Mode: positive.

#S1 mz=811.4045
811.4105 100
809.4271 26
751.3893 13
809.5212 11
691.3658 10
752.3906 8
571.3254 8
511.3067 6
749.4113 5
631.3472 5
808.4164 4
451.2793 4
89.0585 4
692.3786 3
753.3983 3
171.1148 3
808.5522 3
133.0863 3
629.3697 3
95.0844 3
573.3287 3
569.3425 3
Tentative composition C39H64NaO16+. A better scan would help confirm this. It comes off at 389 s.

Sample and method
Organism: Homo sapiens
Acquired on: maXis impact HD
Sample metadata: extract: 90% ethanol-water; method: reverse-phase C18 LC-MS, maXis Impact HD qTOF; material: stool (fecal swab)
Dataset: American Gut Phase 1 - Metabolomics
